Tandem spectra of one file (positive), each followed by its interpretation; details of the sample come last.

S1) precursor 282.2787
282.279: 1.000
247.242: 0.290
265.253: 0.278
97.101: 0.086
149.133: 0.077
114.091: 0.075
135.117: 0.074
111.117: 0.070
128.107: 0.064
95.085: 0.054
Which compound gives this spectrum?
Tentatively the lipid FA 18:1 amide (C18H35NO, [M+H]+). Estimated probability 0.61. Eluted at 3334 s.
Annotated peaks: 95.085: C7H11+; 97.101: C7H13+; 111.117: C8H15+; 114.091: C6H12NO+; 128.107: C7H14NO+; 135.117: C10H15+; 149.133: C11H17+; 247.242: C18H31+; 265.253: C18H33O+; 282.279: precursor

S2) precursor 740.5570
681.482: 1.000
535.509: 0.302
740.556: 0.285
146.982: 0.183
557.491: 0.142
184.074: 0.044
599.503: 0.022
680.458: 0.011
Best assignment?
Tentatively the lipid PC O-32:1 (C40H80NO7P, [M+Na]+). Estimated probability 0.55. Eluted at 3300 s.
Annotated peaks: 146.982: C2H5NaO4P+; 535.509: C35H67O3+; 557.491: C35H66NaO3+; 681.482: C37H71NaO7P+; 740.556: precursor

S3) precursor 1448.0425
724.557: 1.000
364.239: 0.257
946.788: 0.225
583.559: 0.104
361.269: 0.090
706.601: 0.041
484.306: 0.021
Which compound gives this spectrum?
Best ion formula, uncertain: C82H149N2O14P2+. Another ion of the same compound would help confirm this. Some main peaks are unassigned, so the spectrum may be mixed. Eluted at 3323 s.

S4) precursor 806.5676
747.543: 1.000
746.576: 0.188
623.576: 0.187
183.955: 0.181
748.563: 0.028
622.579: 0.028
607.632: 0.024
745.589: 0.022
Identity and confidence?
Best ion formula, uncertain: C46H81NO8P+. This scan alone may not settle the call. Some main peaks are unassigned, so the spectrum may be mixed. Eluted at 3218 s.

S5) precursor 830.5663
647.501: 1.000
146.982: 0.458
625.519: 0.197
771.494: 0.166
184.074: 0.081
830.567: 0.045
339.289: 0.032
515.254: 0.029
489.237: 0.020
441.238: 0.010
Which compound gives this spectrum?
Ion C46H82NNaO8P+, likely [M+Na]+ of C46H82NO8P; structure open. Estimated probability 0.78. Eluted at 3203 s.
Annotated peaks: 146.982: C2H5NaO4P+; 771.494: C43H73NaO8P+; 830.567: precursor

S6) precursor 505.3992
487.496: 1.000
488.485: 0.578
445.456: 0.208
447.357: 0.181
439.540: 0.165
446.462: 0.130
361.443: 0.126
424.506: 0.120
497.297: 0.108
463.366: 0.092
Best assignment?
Best ion formula, uncertain: C30H53N2O4+. This scan alone may not settle the call. Eluted at 3236 s.

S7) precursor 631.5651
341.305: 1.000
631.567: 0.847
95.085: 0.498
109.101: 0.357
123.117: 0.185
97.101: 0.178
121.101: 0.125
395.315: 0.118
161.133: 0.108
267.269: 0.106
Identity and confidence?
Ion C41H75O4+, likely [M+H-H2O]+ of C41H76O5; structure open. Likely class: Glycerolipids. Estimated probability 0.91. Eluted at 3249 s.
Annotated peaks: 95.085: C7H11+; 97.101: C7H13+; 109.101: C8H13+; 121.101: C9H13+; 123.117: C9H15+; 161.133: C12H17+; 267.269: C18H35O+; 341.305: C21H41O3+; 395.315: C24H43O4+; 631.567: precursor

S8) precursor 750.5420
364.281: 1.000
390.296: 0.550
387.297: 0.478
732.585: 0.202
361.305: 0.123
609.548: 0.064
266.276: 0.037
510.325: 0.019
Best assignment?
Best ion formula, uncertain: C43H77NO7P+. This scan alone may not settle the call. Eluted at 3341 s.

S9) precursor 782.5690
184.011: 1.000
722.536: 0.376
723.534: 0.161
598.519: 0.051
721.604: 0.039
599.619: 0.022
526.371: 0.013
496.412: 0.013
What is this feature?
Best ion formula, uncertain: C44H81NO8P+. This scan alone may not settle the call. Some main peaks are unassigned, so the spectrum may be mixed. Eluted at 3202 s.

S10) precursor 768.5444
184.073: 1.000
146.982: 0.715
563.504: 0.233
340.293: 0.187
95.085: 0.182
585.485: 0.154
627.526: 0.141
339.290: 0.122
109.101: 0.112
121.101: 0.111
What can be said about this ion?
Best ion formula, uncertain: C43H77NO8P+. The selected precursor is its M+2 isotope peak. Estimated probability 0.80. Eluted at 3241 s.

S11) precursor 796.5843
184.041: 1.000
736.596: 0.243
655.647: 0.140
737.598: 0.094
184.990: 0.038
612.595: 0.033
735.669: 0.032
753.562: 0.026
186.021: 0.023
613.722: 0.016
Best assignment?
Best ion formula, uncertain: C45H83NO8P+. This scan alone may not settle the call. Eluted at 3290 s.

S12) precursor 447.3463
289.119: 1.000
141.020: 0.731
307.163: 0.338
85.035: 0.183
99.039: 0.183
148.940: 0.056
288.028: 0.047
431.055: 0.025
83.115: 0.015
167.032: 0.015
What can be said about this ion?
Best ion formula, uncertain: C28H47O4+. This scan alone may not settle the call. Some main peaks are unassigned, so the spectrum may be mixed. Eluted at 3276 s.

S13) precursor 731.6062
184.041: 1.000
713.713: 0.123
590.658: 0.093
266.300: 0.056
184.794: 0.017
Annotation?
Best ion formula, uncertain: C41H84N2O6P+. This scan alone may not settle the call. Some main peaks are unassigned, so the spectrum may be mixed. Eluted at 3294 s.

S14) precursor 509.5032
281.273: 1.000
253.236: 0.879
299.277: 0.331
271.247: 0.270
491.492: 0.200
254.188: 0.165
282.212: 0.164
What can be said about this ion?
The ion is C32H65N2O2+. This scan alone may not settle the call. Some main peaks are unassigned, so the spectrum may be mixed. Eluted at 3250 s.

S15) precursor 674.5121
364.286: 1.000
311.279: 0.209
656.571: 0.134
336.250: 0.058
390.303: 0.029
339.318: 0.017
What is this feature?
Likely the lipid PE 32:0 (C37H74NO8P, [M+H-H2O]+). This scan alone may not settle the call. Estimated probability 0.70. Eluted at 3292 s.
Annotated peaks: 364.286: C22H38NO3+

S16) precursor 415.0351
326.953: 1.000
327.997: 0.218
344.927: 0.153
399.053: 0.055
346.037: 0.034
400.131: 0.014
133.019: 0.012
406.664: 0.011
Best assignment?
Likely inorganic or metal-containing ion. Estimated probability 0.80. Eluted at 3334 s.

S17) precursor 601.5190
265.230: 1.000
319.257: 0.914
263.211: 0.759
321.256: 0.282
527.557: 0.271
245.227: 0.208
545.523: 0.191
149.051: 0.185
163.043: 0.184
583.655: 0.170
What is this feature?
Best ion formula, uncertain: C39H69O4+. This scan alone may not settle the call. Eluted at 3271 s.

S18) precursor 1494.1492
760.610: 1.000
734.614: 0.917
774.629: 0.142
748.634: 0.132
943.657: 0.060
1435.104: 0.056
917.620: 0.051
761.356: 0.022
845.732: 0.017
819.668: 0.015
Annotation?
Best ion formula, uncertain: C80H164N2NaO16P2+. Another ion of the same compound would help confirm this. Some main peaks are unassigned, so the spectrum may be mixed. Eluted at 3316 s.

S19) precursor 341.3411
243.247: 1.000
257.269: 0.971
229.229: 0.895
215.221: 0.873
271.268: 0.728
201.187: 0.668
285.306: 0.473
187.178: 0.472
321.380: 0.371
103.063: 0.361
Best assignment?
Unknown. Eluted at 3269 s.

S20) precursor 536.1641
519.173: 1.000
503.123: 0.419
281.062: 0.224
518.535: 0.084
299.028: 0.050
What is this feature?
Likely siloxane background ion. This scan alone may not settle the call. Estimated probability 0.93. Eluted at 3326 s.

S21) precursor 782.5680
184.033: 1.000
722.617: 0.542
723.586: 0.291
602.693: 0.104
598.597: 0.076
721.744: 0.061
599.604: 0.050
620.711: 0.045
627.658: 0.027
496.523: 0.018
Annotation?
Best ion formula, uncertain: C44H81NO8P+. Eluted at 3265 s.

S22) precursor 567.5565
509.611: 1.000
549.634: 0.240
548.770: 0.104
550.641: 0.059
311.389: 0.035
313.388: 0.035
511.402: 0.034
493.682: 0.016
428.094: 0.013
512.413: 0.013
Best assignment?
Likely inorganic or metal-containing ion. This scan alone may not settle the call. Estimated probability 0.78. Eluted at 3257 s.

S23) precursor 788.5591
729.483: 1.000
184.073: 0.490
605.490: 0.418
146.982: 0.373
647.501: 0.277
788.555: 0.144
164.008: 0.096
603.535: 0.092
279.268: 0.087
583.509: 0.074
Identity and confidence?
Likely the lipid PC O-36:5 (C44H80NO7P, [M+Na]+). Estimated probability 0.89. Eluted at 3299 s.
Annotated peaks: 146.982: C2H5NaO4P+; 164.008: C2H8NNaO4P+; 279.268: C19H35O+; 583.509: C39H67O3+; 603.535: C39H71O4+; 729.483: C41H71NaO7P+; 788.555: precursor

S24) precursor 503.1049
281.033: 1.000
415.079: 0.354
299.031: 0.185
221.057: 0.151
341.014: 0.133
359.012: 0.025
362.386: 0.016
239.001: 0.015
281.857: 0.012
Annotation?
Probably not a sample metabolite as such: nickel adduct ion, NiC15H31N3O10S+. Estimated probability 0.60. Eluted at 3333 s.

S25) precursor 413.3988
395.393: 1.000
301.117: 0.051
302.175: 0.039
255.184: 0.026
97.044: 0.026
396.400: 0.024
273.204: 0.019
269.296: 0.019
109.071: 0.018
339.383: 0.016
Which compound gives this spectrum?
Best ion formula, uncertain: C26H53O3+. Eluted at 3272 s.

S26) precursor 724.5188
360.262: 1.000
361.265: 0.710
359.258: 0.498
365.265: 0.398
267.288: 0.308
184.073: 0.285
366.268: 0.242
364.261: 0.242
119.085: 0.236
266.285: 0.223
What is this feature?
Best ion formula, uncertain: C41H73NO7P+. The selected precursor is its M+2 isotope peak. Estimated probability 0.86. Eluted at 3196 s.

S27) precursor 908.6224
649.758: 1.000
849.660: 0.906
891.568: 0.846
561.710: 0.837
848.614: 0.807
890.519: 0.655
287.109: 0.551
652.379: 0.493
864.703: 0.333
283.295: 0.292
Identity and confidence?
Best ion formula, uncertain: C47H91NO13P+. This scan alone may not settle the call. Eluted at 3203 s.

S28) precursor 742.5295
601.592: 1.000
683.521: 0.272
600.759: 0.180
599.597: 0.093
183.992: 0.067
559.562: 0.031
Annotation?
Best ion formula, uncertain: C41H75NO8P+. The selected precursor is its M+2 isotope peak. Eluted at 3215 s.

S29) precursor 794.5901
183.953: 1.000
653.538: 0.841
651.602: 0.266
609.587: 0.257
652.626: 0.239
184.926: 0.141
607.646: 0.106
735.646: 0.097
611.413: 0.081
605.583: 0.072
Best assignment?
Best ion formula, uncertain: C42H85NO10P+. This scan alone may not settle the call. Eluted at 3198 s.

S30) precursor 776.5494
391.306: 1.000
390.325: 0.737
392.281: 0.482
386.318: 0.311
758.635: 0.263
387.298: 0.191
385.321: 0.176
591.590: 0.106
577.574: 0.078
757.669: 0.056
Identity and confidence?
Best ion formula, uncertain: C45H77NO7P+. The selected precursor is its M+2 isotope peak. Eluted at 3299 s.

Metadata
Organism or sample type: Homo sapiens
Acquired on: LTQ Orbitrap Velos
Run details: time: 3 hours; method: lipidomics, positive mode; material: Calu-3 2B4 cells; treatment: MERS-CoV delta4b mutant infection
Title: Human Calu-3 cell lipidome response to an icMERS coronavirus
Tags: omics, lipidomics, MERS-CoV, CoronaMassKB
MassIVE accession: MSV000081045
